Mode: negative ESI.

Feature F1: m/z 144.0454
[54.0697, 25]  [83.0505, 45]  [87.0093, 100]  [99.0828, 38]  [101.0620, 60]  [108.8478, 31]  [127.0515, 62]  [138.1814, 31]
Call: C9H6NO-; most likely C9H7NO as [M-H]-. No structure assigned. Much of the strong signal is not assigned to this ion. tR 125 s. Energy setting: 40.

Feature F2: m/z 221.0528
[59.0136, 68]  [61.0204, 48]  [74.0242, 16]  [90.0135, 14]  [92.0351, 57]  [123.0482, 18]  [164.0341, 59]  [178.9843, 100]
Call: Fragments with one fitting formula: 74.0242 C2H4NO2-, 59.0136 C2H3O2-. tR 138 s. Energy setting: 40.

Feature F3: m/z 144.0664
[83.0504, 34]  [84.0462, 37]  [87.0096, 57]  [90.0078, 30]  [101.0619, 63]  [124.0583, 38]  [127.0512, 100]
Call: Best ion formula, uncertain: C6H10NO3-. The spectrum may be mixed. tR 138 s. Energy setting: 40.

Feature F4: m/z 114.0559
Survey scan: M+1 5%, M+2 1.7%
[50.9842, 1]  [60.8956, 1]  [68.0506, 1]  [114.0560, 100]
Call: Composition C5H8NO2-; not identified further. tR 143 s. Energy setting: 40.

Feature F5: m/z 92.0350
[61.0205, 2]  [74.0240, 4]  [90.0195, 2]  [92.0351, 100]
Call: Best ion formula, uncertain: C2H6NO3-. This ion alone may not settle the call. tR 160 s. Energy setting: 40.
Assigned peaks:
92.0351 = precursor
74.0240 = C2H4NO2- loss of H2O

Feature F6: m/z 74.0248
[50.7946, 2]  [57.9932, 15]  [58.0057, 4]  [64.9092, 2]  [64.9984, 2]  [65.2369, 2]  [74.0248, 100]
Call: [M-H]- of C2H5NO2; best candidate, uncertain: Acetohydroxamic acid, CC(=O)NO. Likely class: Carboxylic acids and derivatives. tR 160 s. Energy setting: 40.
Assigned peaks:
74.0248 = precursor
57.9932 = CNO2- loss of CH4
Structure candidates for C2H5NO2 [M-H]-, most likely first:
0.60 Acetohydroxamic acid, CC(=O)NO
0.07 Glycine, NCC(=O)O
0.04 1-(hydroxyamino)ethenol, C=C(O)NO
0.29 other

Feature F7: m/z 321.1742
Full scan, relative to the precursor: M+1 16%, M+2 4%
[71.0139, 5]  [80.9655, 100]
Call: C15H29O5S-; most likely C15H30O5S as [M-H]-. No structure assigned. Likely class: Fatty Acyls. tR 173 s. Energy setting: 40.
Assigned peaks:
80.9655 = HO3S-
71.0139 = C3H3O2-
Structure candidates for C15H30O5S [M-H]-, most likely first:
0.48 3-dodecoxy-3-oxopropane-1-sulfonic acid, CCCCCCCCCCCCOC(=O)CCS(=O)(=O)O
0.52 other

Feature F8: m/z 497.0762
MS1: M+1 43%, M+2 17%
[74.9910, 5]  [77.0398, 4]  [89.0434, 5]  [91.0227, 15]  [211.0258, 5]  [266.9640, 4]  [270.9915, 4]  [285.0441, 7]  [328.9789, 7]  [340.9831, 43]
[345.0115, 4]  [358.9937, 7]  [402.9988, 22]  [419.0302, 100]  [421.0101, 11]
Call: Precursor loses C6H6 to 419.0302. Candidate ion formulas, none certain: C22H17N4O8S- 0.13. tR 180 s. Energy setting: 40.

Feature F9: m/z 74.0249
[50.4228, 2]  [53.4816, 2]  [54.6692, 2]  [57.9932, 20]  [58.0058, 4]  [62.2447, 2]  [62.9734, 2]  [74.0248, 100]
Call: [M-H]- of C2H5NO2; best candidate, uncertain: Acetohydroxamic acid, CC(=O)NO. tR 185 s. Energy setting: 40.
Assigned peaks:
74.0248 = precursor
57.9932 = CNO2- loss of CH4
Structure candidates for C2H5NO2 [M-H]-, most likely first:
0.51 Acetohydroxamic acid, CC(=O)NO
0.49 other

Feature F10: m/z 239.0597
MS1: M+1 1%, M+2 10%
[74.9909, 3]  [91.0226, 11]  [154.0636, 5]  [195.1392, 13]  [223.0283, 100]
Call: Candidate ion formulas, none certain: C8H15O6S- 0.65. If right, neutral C8H16O6S, [M-H]-. If C8H15O6S-: peaks explained: 223.0283 C7H11O6S-, 91.0226 C3H7OS-. tR 186 s. Energy setting: 40.

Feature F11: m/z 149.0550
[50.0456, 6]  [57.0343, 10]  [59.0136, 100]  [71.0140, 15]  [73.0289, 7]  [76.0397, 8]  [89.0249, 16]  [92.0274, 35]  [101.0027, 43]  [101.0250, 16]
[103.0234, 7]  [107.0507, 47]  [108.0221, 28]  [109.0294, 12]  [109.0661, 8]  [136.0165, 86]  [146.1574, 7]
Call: Fragments with one fitting formula: 76.0397 C2H6NO2-, 73.0289 C3H5O2-, 71.0140 C3H3O2-, 59.0136 C2H3O2-. The spectrum may be mixed. tR 199 s. Energy setting: 40.

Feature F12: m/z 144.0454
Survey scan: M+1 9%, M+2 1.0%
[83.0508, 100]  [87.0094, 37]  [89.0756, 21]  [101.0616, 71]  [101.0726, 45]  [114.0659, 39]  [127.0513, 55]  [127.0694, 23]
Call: Best ion formula, uncertain: C9H6NO-. Much of the strong signal is not assigned to this ion. tR 201 s. Energy setting: 40.

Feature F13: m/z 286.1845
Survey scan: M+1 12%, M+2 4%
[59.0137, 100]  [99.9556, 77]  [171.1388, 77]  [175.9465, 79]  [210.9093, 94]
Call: Best ion formula, uncertain: C15H28NO2S-. tR 204 s. Energy setting: 40.

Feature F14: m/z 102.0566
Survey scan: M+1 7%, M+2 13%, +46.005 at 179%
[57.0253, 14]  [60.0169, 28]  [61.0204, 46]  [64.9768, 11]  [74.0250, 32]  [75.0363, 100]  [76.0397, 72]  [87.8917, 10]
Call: Precursor loses C2H4 to 74.0250. Fragments with one fitting formula: 74.0250 C2H4NO2-. tR 214 s. Energy setting: 40.

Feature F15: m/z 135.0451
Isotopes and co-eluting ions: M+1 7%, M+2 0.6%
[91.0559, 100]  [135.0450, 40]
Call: C8H7O2-; most likely C8H8O2 as [M-H]-. No structure assigned. tR 226 s. Energy setting: 40.
Assigned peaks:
135.0450 = precursor
91.0559 = C7H7- loss of CO2
Structure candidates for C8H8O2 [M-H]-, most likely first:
0.27 4-Methylbenzoic acid, Cc1ccc(C(=O)O)cc1
0.10 o-Toluic acid, Cc1ccccc1C(=O)O
0.63 other

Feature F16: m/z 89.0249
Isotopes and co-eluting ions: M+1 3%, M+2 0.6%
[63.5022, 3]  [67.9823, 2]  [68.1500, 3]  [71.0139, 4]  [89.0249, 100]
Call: C3H5O3-; most likely C3H6O3 as [M-H]-. No structure assigned. tR 227 s. Energy setting: 40.

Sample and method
Source: Mus musculus
Instrument: Thermo Q Exactive Orbitrap
Preparation in this study: Organoids washed in PBS, flash-frozen; extracted with 80% methanol and freeze-thaw, speedvac dried, resuspended in 80% acetonitrile; HILIC (XBridge BEH Amide) Q Exactive Orbitrap, polarity switching, m/z 60-900, data-dependent MS2.
Study design: Mouse embryonic stem cell derived eye organoids were analysed by LC-MS/MS without isotopic labeling to document the natural abundance of isotopic carbons in metabolites. Three biologically independent samples were collected with no treatment.
Genotype: wild type
Material: embryonic stem cell derived eye organoids
Strain: Rx-GFP knock-in EB5 embryonic stem cell line
Extract: 80% methanol
Treatment: none (no isotopic labeling)
Dataset: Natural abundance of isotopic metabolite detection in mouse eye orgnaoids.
